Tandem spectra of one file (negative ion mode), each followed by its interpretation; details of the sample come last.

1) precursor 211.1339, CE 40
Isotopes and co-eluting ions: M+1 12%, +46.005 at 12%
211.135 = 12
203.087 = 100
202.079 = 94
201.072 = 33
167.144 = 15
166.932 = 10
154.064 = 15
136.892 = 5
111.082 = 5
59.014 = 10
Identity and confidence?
Likely formula C12H20O3 ([M-H]-, ion C12H19O3-). Some main peaks are unassigned, so the spectrum may be mixed. RT = 0.1 min

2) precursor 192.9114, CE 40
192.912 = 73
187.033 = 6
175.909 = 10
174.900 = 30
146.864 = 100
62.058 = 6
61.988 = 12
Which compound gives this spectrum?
Reads as inorganic or metal-containing ion. The spectrum may be mixed. RT = 0.2 min

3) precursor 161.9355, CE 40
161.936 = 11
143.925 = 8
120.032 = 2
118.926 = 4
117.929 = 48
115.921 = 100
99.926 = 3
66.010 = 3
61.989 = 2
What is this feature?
Reads as inorganic or metal-containing ion. The spectrum may be mixed. RT = 0.2 min

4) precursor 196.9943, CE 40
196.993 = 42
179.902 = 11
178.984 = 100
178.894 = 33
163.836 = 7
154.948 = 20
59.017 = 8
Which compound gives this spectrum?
Reads as inorganic or metal-containing ion. The spectrum may be mixed. RT = 0.2 min

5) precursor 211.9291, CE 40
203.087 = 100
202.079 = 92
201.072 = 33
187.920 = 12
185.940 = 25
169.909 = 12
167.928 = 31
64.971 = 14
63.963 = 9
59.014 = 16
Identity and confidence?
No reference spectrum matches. No confident formula. The spectrum may be mixed. RT = 0.2 min

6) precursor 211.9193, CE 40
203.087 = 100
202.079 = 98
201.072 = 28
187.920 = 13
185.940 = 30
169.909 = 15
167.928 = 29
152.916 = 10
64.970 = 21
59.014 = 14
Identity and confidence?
Reads as inorganic or metal-containing ion. The spectrum may be mixed. RT = 0.3 min

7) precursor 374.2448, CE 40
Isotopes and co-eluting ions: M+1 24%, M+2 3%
374.245 = 100 (C21H32N3O3- (precursor))
358.214 = 1 (C20H28N3O3- loss of CH4)
316.167 = 1 (C17H22N3O3- loss of C4H10)
290.187 = 2 (C16H24N3O2- loss of C5H8O)
289.180 = 2 (C16H23N3O2-•)
232.109 = 7 (C12H14N3O2- loss of C9H18O)
203.087 = 2
202.079 = 2
201.072 = 1
101.061 = 1 (C5H9O2-)
Annotation?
Tentatively CC(C)(C)C(=O)Nc1cc(NC(=O)C(C)(C)C)cc(NC(=O)C(C)(C)C)c1 (C21H33N3O3, [M-H]-). Likely class: Benzene and substituted derivatives. RT = 0.3 min.
Chance of each structure for C21H33N3O3 [M-H]-: 0.63 CC(C)(C)C(=O)Nc1cc(NC(=O)C(C)(C)C)cc(NC(=O)C(C)(C)C)c1; 0.03 CC(C)(C)C(=O)Nc1ccc(NC(=O)C(C)(C)C)c(NC(=O)C(C)(C)C)c1; 0.34 something else

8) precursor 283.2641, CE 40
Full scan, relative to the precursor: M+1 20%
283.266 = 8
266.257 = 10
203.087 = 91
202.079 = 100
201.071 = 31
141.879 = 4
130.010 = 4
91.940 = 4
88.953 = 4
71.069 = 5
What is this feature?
The ion is C18H35O2-. Some main peaks are unassigned, so the spectrum may be mixed. RT = 0.3 min

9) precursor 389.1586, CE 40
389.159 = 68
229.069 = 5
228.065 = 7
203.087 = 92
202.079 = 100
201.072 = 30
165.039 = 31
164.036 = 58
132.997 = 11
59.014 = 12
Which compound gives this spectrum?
Likely formula C24H23NO4 ([M-H]-, ion C24H22NO4-). What was isolated is the M+1 isotope of that ion. The spectrum may be mixed. RT = 0.4 min

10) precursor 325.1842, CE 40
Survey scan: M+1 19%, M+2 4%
325.184 = 100 (C18H29O3S- (precursor))
239.075 = 1
225.059 = 1
203.086 = 2
202.079 = 2
201.071 = 1
197.028 = 2 (C9H9O3S- loss of C9H20)
184.020 = 2
183.012 = 39 (C8H7O3S- loss of C10H22)
170.004 = 2
What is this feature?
Tentatively 4-dodecan-6-ylbenzenesulfonic acid, CCCCCCC(CCCCC)c1ccc(S(=O)(=O)O)cc1 or a related isomer (C18H30O3S, [M-H]-). Likely class: Benzene and substituted derivatives. RT = 0.4 min.
Chance of each structure for C18H30O3S [M-H]-: 0.30 4-dodecan-3-ylbenzenesulfonic acid, CCCCCCCCCC(CC)c1ccc(S(=O)(=O)O)cc1; 0.09 4-dodecan-2-ylbenzenesulfonic acid, CCCCCCCCCCC(C)c1ccc(S(=O)(=O)O)cc1; 0.03 4-dodecan-6-ylbenzenesulfonic acid, CCCCCCC(CCCCC)c1ccc(S(=O)(=O)O)cc1; 0.03 4-(4,6,8-trimethylnonan-3-yl)benzenesulfonic acid, CCC(c1ccc(S(=O)(=O)O)cc1)C(C)CC(C)CC(C)C; 0.55 something else

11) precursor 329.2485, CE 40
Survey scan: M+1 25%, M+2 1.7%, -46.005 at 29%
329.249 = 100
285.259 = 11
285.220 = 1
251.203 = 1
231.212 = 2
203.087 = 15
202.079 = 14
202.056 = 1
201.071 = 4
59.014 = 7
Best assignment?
The ion is C22H33O2-. RT = 0.4 min

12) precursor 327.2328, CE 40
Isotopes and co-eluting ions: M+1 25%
327.234 = 100 (C22H31O2- (precursor))
283.243 = 65 (C21H31- loss of CO2)
229.196 = 11 (C17H25- loss of C5H6O2)
203.087 = 25
202.079 = 26
201.072 = 8
185.007 = 40
184.015 = 12
183.013 = 5
59.014 = 38 (C2H3O2-)
Which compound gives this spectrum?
A weak lead: FA 22:6, C22H32O2, [M-H]-. RT = 0.4 min

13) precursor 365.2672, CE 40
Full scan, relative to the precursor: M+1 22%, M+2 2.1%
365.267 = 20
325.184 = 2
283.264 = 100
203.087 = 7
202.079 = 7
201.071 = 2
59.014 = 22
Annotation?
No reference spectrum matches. Candidate ion formulas, none certain: C20H36F3O2- (score 0.16, explains 64%). RT = 0.4 min

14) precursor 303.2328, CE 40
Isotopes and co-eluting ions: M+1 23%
303.233 = 100 (C20H31O2- (precursor))
259.243 = 9 (C19H31- loss of CO2)
231.213 = 1 (C17H27- loss of C3H4O2)
205.197 = 2 (C15H25- loss of C5H6O2)
203.087 = 9
202.079 = 10
201.072 = 3
79.957 = 1
71.014 = 1 (C3H3O2-)
59.014 = 11 (C2H3O2-)
Which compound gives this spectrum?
Likely formula C20H32O2 ([M-H]-, ion C20H31O2-). Likely class: Fatty Acyls. RT = 0.4 min

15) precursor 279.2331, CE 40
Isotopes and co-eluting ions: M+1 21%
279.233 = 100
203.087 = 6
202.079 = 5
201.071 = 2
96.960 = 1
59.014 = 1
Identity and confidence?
Best ion formula, uncertain: C18H31O2-. RT = 0.4 min

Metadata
Mass spectrometer: Thermo Orbitrap Exploris 120
This injection: run type: pooled QC; chromatography: HILIC; Atlantis Premier BEH Z-HILIC Column (2.1 × 100 mm, 1.7 μm); material: Colon
Study: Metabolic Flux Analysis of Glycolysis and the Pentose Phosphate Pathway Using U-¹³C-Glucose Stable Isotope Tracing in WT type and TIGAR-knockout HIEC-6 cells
